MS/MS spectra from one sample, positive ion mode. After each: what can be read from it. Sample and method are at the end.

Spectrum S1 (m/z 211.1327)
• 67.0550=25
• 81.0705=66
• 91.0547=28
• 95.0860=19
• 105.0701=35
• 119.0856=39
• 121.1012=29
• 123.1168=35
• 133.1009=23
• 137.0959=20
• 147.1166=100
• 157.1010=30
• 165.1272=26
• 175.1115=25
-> A weak lead: FA 12:2;O2, C12H20O4, [M+H-H2O]+. Estimated probability 0.58. Retention 2.4 min.
Peaks: 67.0550 C5H7+ (loss of C7H12O3); 81.0705 C6H9+ (loss of C6H10O3); 91.0547 C7H7+ (loss of C5H12O3); 95.0860 C7H11+ (loss of C5H8O3); 105.0701 C8H9+ (loss of C4H10O3); 119.0856 C9H11+ (loss of C3H8O3); 121.1012 C9H13+ (loss of C3H6O3); 123.1168 C9H15+ (loss of C3H4O3); 133.1009 C10H13+ (loss of C2H6O3); 137.0959 C9H13O+ (loss of C3H6O2); 147.1166 C11H15+ (loss of CH2O2 + H2O); 157.1010 C12H13+ (loss of 3 H2O); 165.1272 C11H17O+ (loss of CH2O2); 175.1115 C12H15O+ (loss of 2 H2O)

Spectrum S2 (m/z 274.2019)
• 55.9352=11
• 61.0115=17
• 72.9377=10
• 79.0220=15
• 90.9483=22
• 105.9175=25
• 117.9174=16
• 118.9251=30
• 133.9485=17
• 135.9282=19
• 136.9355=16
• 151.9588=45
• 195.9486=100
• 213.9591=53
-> Likely inorganic or metal-containing ion. Estimated probability 0.80. Retention 2.4 min.

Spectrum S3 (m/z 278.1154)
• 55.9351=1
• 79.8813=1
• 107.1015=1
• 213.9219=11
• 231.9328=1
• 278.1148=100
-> Ion formula C16H17NNaO2+; adduct and structure open. This ion alone may not settle the call. Retention 2.4 min.

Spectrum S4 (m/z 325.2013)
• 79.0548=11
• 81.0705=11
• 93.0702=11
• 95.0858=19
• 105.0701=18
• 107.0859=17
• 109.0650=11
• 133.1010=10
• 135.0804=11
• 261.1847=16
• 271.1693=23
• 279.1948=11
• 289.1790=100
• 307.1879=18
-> Ion formula C18H29O5+; adduct and structure open. Estimated probability 1.00. Retention 2.5 min.
Peaks: 79.0548 C6H7+; 81.0705 C6H9+; 93.0702 C7H9+; 95.0858 C7H11+; 105.0701 C8H9+; 107.0859 C8H11+; 109.0650 C7H9O+; 133.1010 C10H13+ (loss of C8H16O5); 135.0804 C9H11O+ (loss of C9H18O4); 261.1847 C17H25O2+ (loss of CH2O2 + H2O); 271.1693 C18H23O2+ (loss of 3 H2O); 279.1948 C17H27O3+ (loss of CH2O2)

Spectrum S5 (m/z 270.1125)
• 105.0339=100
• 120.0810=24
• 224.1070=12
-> [M+H]+ of C16H15NO3, probably N-Benzoyl-l-phenylalanine, O=C(NC(Cc1ccccc1)C(=O)O)c1ccccc1. Class: Carboxylic acids and derivatives. Estimated probability 0.86. Retention 2.6 min.
Candidates for C16H15NO3 [M+H]+, with the chance of each: N-Benzoyl-l-phenylalanine, O=C(NC(Cc1ccccc1)C(=O)O)c1ccccc1 86%; something else 14%
Peaks: 105.0339 C7H5O+ benzoyl; 120.0810 C8H10N+ phenylalanine immonium; 224.1070 C15H14NO+ (loss of CH2O2)

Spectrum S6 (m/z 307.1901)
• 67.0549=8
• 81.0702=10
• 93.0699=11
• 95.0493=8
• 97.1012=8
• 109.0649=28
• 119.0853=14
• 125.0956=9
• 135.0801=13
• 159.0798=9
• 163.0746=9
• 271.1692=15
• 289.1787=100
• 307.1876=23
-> Ion formula C18H27O4+; adduct and structure open. Retention 2.7 min.

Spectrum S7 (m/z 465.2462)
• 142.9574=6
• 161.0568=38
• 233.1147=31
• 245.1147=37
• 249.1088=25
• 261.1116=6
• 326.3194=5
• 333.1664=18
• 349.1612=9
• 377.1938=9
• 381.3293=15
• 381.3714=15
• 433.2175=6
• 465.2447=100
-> No annotation. Retention 2.9 min.

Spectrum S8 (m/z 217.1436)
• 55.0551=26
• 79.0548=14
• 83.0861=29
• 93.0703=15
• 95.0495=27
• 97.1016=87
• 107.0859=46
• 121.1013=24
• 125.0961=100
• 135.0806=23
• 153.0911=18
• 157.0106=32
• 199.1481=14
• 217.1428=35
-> Tentatively 10-Methoxy-10-oxodecanoic acid, COC(=O)CCCCCCCCC(=O)O or a related isomer (C11H20O4, [M+H]+). Estimated probability 0.53. Retention 2.9 min.
Candidates for C11H20O4 [M+H]+, with the chance of each: Dimethyl azelate, COC(=O)CCCCCCCC(=O)OC 16%; azelaic acid monoethyl ester, CCOC(=O)CCCCCCCC(=O)O 7%; 10-Methoxy-10-oxodecanoic acid, COC(=O)CCCCCCCCC(=O)O 6%; something else 71%
Peaks: 55.0551 C4H7+ (loss of C7H14O4); 79.0548 C6H7+ (loss of C5H14O4); 83.0861 C6H11+ (loss of C5H10O4); 93.0703 C7H9+ (loss of C4H12O4); 95.0495 C6H7O+ (loss of C5H14O3); 97.1016 C7H13+ (loss of C4H8O4); 107.0859 C8H11+ (loss of C3H10O4); 121.1013 C9H13+ (loss of C2H8O4); 125.0961 C8H13O+ (loss of C3H8O3); 135.0806 C9H11O+ (loss of C2H10O3); 153.0911 C9H13O2+ (loss of C2H8O2); 217.1428 precursor

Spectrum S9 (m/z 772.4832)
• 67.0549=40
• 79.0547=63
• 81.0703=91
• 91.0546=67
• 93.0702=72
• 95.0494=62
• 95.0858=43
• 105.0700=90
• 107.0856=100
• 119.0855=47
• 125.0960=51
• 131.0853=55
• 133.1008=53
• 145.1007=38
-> Ion C40H70NO13+, likely [M+NH4]+ of C40H66O13; structure open. Estimated probability 0.84. Retention 3.2 min.
Candidates for C40H66O13 [M+NH4]+, with the chance of each: Laidlomycin propionate, CCC(=O)OCC1(O)OC(C2CC(C)C(C3(C)CCC(C4(C)CCC5(CC(O)C(C)C(C(C)C(OC(=O)CC)C(C)C(=O)O)O5)O4)O3)O2)C(C)CC1C 47%; COC1CC(CC2CCC(C)C(C(C)C(=O)O)O2)OC2(OC(C)(C3CCC(C)(C4OC(C5OC(C)(O)C(C)C(O)C5C)CC4C(=O)O)O3)CC2C)C1C 5%; Grisorixin G1, COC1CC(CC2CCC(C)C(C(C)C(=O)O)O2)OC2(OC(C)(C3CCC(C)(C4OC(C5OC(C)(O)C(C)CC5C(=O)O)CC4CO)O3)CC2C)C1C 5%; COC1CC(CC2CCC(C)C(C(C)C(=O)O)O2)OC2(OC(C)(C3CCC(C)(C4OC(C5OC(C)(O)C(C)(O)CC5C(=O)O)CC4C)O3)CC2C)C1C 4%; CCC(=O)OC1CC2(CCC(C)(C3CCC(C)(C4OC(C5OC(O)(CO)C(C)CC5C)CC4C)O3)O2)OC(C(C)C(OC(=O)CC)C(C)C(=O)O)C1C 3%; something else 36%
Peaks: 67.0549 C5H7+; 79.0547 C6H7+; 81.0703 C6H9+; 91.0546 C7H7+; 93.0702 C7H9+; 95.0494 C6H7O+; 95.0858 C7H11+; 105.0700 C8H9+; 107.0856 C8H11+; 119.0855 C9H11+; 125.0960 C8H13O+; 131.0853 C10H11+; 133.1008 C10H13+; 145.1007 C11H13+

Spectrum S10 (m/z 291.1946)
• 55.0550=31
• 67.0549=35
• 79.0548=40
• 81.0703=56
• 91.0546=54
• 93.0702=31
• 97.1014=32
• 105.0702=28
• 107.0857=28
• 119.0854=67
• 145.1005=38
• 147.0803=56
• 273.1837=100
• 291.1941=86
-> Losses from the precursor: H2O to 273.1837. Small ions: 119.0854 C9H11+, 107.0857 C8H11+, 105.0702 C8H9+, 97.1014 C7H13+, 93.0702 C7H9+, 91.0546 C7H7+, 81.0703 C6H9+, 79.0548 C6H7+, 67.0549 C5H7+, 55.0550 C4H7+. Possible markers: 91.0546 (benzyl or tropylium). Retention 3.2 min.

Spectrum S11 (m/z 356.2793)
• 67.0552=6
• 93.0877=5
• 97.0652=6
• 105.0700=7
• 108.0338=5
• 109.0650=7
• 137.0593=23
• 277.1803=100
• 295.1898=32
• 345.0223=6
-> Candidate ion formulas, none certain: C20H38NO4+ (score 0.22, explains 40%). Small ions: 105.0700 C8H9+, 67.0552 C5H7+. Retention 3.3 min.

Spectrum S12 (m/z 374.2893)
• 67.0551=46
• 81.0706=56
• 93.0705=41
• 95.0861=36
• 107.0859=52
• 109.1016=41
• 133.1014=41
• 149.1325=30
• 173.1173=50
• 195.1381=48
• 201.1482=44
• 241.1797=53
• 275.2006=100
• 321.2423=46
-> Ion C20H40NO5+, likely [M+NH4]+ of C20H36O5; structure open. A better scan would help confirm this. Estimated probability 0.79. Retention 3.5 min.
Peaks: 67.0551 C5H7+; 81.0706 C6H9+; 93.0705 C7H9+; 95.0861 C7H11+; 107.0859 C8H11+; 109.1016 C8H13+; 133.1014 C10H13+; 149.1325 C11H17+; 173.1173 C9H17O3+; 195.1381 C12H19O2+ (loss of C8H21NO3); 201.1482 C11H21O3+ (loss of C9H19NO2); 241.1797 C14H25O3+ (loss of C6H15NO2); 275.2006 C18H27O2+ (loss of C2H13NO3); 321.2423 C20H33O3+ (loss of 2 H2O + NH3)

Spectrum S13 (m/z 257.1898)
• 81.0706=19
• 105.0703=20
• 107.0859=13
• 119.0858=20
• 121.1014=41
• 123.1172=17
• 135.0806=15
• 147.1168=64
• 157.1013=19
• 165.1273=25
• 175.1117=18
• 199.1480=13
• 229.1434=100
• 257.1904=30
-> Ion formula C18H25O+; adduct and structure open. Estimated probability 0.99. Retention 3.6 min.
Peaks: 81.0706 C6H9+ (loss of C12H16O); 105.0703 C8H9+ (loss of C10H16O); 107.0859 C8H11+ (loss of C10H14O); 119.0858 C9H11+ (loss of C9H14O); 121.1014 C9H13+ (loss of C9H12O); 123.1172 C9H15+ (loss of C9H10O); 135.0806 C9H11O+ (loss of C9H14); 147.1168 C11H15+ (loss of C7H10O); 157.1013 C12H13+ (loss of C6H12O); 165.1273 C11H17O+ (loss of C7H8); 175.1117 C12H15O+ (loss of C6H10); 199.1480 C15H19+ (loss of C3H6O); 257.1904 precursor

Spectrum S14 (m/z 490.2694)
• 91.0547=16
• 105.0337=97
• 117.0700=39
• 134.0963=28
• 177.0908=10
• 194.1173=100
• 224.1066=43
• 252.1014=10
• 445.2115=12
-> Ion formula probably C29H36N3O4+. Estimated probability 0.80. Retention 3.7 min.
Peaks: 91.0547 C7H7+; 105.0337 C7H5O+; 117.0700 C9H9+; 134.0963 C9H12N+; 177.0908 C11H13O2+; 194.1173 C11H16NO2+; 224.1066 C15H14NO+; 252.1014 C16H14NO2+; 445.2115 C27H29N2O4+ (loss of C2H7N)

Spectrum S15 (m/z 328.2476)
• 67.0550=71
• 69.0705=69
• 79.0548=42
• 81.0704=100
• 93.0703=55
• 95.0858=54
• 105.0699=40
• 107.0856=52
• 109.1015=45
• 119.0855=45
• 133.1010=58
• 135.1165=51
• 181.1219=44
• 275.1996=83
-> Ion C18H34NO4+, likely [M+NH4]+ of C18H30O4; structure open. Estimated probability 0.89. Retention 3.7 min.
Peaks: 67.0550 C5H7+; 69.0705 C5H9+; 79.0548 C6H7+; 81.0704 C6H9+; 93.0703 C7H9+; 95.0858 C7H11+; 105.0699 C8H9+; 107.0856 C8H11+; 109.1015 C8H13+; 119.0855 C9H11+; 133.1010 C10H13+ (loss of C8H21NO4); 135.1165 C10H15+ (loss of C8H19NO4); 181.1219 C11H17O2+ (loss of C7H17NO2)

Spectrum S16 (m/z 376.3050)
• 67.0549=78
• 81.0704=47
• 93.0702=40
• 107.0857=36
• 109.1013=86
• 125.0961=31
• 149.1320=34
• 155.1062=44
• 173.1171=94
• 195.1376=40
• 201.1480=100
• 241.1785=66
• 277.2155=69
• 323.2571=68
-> Ion C20H42NO5+, likely [M+NH4]+ of C20H38O5; structure open. Estimated probability 0.79. Retention 3.7 min.
Candidates for C20H38O5 [M+NH4]+, with the chance of each: 13,14-dihydro Prostaglandin F1-alpha, CCCCCC(O)CCC1C(O)CC(O)C1CCCCCCC(=O)O 45%; CCCCCC(O)CCC1C(CCCCCCC(=O)O)CC(O)C1O 5%; 9,13-dihydroxy-12-ethoxy-10-octadecenoic acid, CCCCCC(O)C(C=CC(O)CCCCCCCC(=O)O)OCC 3%; something else 47%
Peaks: 67.0549 C5H7+; 81.0704 C6H9+; 93.0702 C7H9+; 107.0857 C8H11+; 109.1013 C8H13+; 125.0961 C8H13O+; 173.1171 C9H17O3+; 195.1376 C12H19O2+ (loss of C8H23NO3); 277.2155 C18H29O2+ (loss of C2H13NO3)

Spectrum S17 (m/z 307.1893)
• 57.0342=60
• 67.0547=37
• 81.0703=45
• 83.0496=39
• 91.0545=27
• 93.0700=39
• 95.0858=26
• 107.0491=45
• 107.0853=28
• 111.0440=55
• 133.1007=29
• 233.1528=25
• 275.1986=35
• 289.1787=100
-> Ion formula C18H27O4+; adduct and structure open. Estimated probability 0.99. Retention 3.8 min.
Peaks: 57.0342 C3H5O+; 67.0547 C5H7+; 81.0703 C6H9+; 83.0496 C5H7O+; 91.0545 C7H7+; 93.0700 C7H9+; 95.0858 C7H11+; 107.0491 C7H7O+; 107.0853 C8H11+; 111.0440 C6H7O2+ (loss of C12H20O2); 133.1007 C10H13+ (loss of C8H14O4)

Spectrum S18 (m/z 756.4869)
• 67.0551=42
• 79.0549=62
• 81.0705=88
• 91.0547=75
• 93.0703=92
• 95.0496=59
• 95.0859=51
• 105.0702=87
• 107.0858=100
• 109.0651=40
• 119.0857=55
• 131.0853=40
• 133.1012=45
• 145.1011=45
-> Ion C40H70NO12+, likely [M+NH4]+ of C40H66O12; structure open. Estimated probability 0.78. Retention 3.8 min.
Peaks: 67.0551 C5H7+; 79.0549 C6H7+; 81.0705 C6H9+; 91.0547 C7H7+; 93.0703 C7H9+; 95.0496 C6H7O+; 95.0859 C7H11+; 105.0702 C8H9+; 107.0858 C8H11+; 109.0651 C7H9O+; 119.0857 C9H11+; 131.0853 C10H11+; 133.1012 C10H13+; 145.1011 C11H13+

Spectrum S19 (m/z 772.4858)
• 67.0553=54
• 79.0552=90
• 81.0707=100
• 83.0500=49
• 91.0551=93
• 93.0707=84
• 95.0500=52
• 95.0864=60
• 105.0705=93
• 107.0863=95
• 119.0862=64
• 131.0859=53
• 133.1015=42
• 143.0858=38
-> Ion C40H70NO13+, likely [M+NH4]+ of C40H66O13; structure open. Estimated probability 0.84. Retention 4.0 min.
Candidates for C40H66O13 [M+NH4]+, with the chance of each: Laidlomycin propionate, CCC(=O)OCC1(O)OC(C2CC(C)C(C3(C)CCC(C4(C)CCC5(CC(O)C(C)C(C(C)C(OC(=O)CC)C(C)C(=O)O)O5)O4)O3)O2)C(C)CC1C 47%; COC1CC(CC2CCC(C)C(C(C)C(=O)O)O2)OC2(OC(C)(C3CCC(C)(C4OC(C5OC(C)(O)C(C)C(O)C5C)CC4C(=O)O)O3)CC2C)C1C 5%; Grisorixin G1, COC1CC(CC2CCC(C)C(C(C)C(=O)O)O2)OC2(OC(C)(C3CCC(C)(C4OC(C5OC(C)(O)C(C)CC5C(=O)O)CC4CO)O3)CC2C)C1C 5%; COC1CC(CC2CCC(C)C(C(C)C(=O)O)O2)OC2(OC(C)(C3CCC(C)(C4OC(C5OC(C)(O)C(C)(O)CC5C(=O)O)CC4C)O3)CC2C)C1C 4%; CCC(=O)OC1CC2(CCC(C)(C3CCC(C)(C4OC(C5OC(O)(CO)C(C)CC5C)CC4C)O3)O2)OC(C(C)C(OC(=O)CC)C(C)C(=O)O)C1C 3%; something else 36%
Peaks: 67.0553 C5H7+; 79.0552 C6H7+; 81.0707 C6H9+; 83.0500 C5H7O+; 91.0551 C7H7+; 93.0707 C7H9+; 95.0500 C6H7O+; 95.0864 C7H11+; 105.0705 C8H9+; 107.0863 C8H11+; 119.0862 C9H11+; 131.0859 C10H11+; 133.1015 C10H13+; 143.0858 C11H11+

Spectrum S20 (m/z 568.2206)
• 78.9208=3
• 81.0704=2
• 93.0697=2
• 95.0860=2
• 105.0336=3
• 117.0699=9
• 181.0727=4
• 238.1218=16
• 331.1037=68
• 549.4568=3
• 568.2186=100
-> Ion formula C34H31N3NaO4+; adduct and structure open. This ion alone may not settle the call. Retention 4.2 min.

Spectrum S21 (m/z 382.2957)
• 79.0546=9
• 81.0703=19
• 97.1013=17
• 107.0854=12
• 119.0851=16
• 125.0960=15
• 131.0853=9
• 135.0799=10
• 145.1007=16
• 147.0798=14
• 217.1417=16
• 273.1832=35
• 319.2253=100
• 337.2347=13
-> Ion C22H40NO4+, likely [M+NH4]+ of C22H36O4; structure open. Retention 4.2 min.

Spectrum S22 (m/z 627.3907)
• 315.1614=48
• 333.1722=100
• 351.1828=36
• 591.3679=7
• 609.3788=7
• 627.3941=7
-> Candidate ion formulas, none certain: C37H55O8+ (score 0.72, explains 96%). Top candidate: [M+H]+ of C37H54O8. Assuming C37H55O8+: main product ions: 609.3788 C37H53O7+, 591.3679 C37H51O6+, 351.1828 C19H27O6+, 333.1722 C19H25O5+, 315.1614 C19H23O4+. Retention 4.2 min.

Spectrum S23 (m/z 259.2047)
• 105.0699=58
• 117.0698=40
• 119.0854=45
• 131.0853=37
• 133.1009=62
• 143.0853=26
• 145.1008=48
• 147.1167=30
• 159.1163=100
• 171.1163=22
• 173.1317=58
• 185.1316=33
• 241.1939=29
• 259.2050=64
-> Ion formula C18H27O+; adduct and structure open. Class: Fatty Acyls. Estimated probability 1.00. Retention 4.2 min.
Peaks: 105.0699 C8H9+ (loss of C10H18O); 117.0698 C9H9+ (loss of C9H18O); 119.0854 C9H11+ (loss of C9H16O); 131.0853 C10H11+ (loss of C8H16O); 133.1009 C10H13+ (loss of C8H14O); 143.0853 C11H11+ (loss of C7H16O); 145.1008 C11H13+ (loss of C7H14O); 147.1167 C11H15+ (loss of C7H12O); 259.2050 precursor

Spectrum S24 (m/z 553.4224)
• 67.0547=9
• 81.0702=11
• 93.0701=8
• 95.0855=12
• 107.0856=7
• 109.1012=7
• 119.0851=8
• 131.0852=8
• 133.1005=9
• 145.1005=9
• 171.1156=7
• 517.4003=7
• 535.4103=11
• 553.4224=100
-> Losses from the precursor: 2 H2O to 517.4003. Small ions: 131.0852 C10H11+, 119.0851 C9H11+, 109.1012 C8H13+, 107.0856 C8H11+, 95.0855 C7H11+, 93.0701 C7H9+, 81.0702 C6H9+, 67.0547 C5H7+. Retention 4.2 min.

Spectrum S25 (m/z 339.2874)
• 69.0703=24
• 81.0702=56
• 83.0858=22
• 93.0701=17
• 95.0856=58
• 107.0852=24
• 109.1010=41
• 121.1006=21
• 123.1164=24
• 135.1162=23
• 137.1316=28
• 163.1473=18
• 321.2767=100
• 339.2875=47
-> Ion formula C21H39O3+; adduct and structure open. Class: Fatty Acyls. Estimated probability 1.00. Retention 4.2 min.
Peaks: 69.0703 C5H9+; 81.0702 C6H9+; 83.0858 C6H11+; 93.0701 C7H9+; 95.0856 C7H11+; 107.0852 C8H11+; 109.1010 C8H13+; 123.1164 C9H15+; 339.2875 precursor

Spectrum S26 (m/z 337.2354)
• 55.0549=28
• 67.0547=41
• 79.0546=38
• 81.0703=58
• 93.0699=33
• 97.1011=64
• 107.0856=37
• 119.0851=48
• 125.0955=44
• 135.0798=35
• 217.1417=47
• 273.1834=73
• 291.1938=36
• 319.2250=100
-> Ion formula C20H33O4+; adduct and structure open. Estimated probability 1.00. Retention 4.2 min.
Peaks: 55.0549 C4H7+; 67.0547 C5H7+; 79.0546 C6H7+; 81.0703 C6H9+; 93.0699 C7H9+; 97.1011 C7H13+; 107.0856 C8H11+; 119.0851 C9H11+; 125.0955 C8H13O+

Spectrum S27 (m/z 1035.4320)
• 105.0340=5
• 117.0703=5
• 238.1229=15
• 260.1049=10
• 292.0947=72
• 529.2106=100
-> Ion formula C64H60N4NaO8+; adduct and structure open. Much of the strong signal is not assigned to this ion. Retention 4.3 min.

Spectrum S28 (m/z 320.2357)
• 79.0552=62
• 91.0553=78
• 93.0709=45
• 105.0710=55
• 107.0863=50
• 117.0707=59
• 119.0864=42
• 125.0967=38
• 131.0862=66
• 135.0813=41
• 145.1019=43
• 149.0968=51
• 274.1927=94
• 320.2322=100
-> Small ions: 149.0968 C10H13O+, 145.1019 C11H13+, 135.0813 C9H11O+, 131.0862 C10H11+, 125.0967 C8H13O+, 119.0864 C9H11+, 117.0707 C9H9+, 107.0863 C8H11+, 105.0710 C8H9+, 93.0709 C7H9+, 91.0553 C7H7+, 79.0552 C6H7+. Possible markers: 91.0553 (benzyl or tropylium). Retention 4.4 min.

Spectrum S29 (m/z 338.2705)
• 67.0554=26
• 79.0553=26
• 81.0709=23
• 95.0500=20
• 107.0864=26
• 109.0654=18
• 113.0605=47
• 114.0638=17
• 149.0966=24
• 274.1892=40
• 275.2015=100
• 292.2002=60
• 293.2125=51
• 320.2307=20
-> Ion formula probably C20H36NO3+. Estimated probability 0.66. Retention 4.4 min.
Peaks: 67.0554 C5H7+; 79.0553 C6H7+; 81.0709 C6H9+; 95.0500 C6H7O+; 107.0864 C8H11+; 109.0654 C7H9O+; 113.0605 C6H9O2+; 149.0966 C10H13O+ (loss of C10H23NO2); 275.2015 C18H27O2+ (loss of C2H9NO); 293.2125 C18H29O3+ (loss of C2H7N)

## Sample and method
Source: Berberis julianae
Mass spectrometer: Q Exactive
Sample: method: Q Exactive, reverse phase C18, ESI positive; material: leaves; extract: ethyl acetate (100%)
Project: sdiv ecometabolomics toydataset
Tags: ecometabolomics
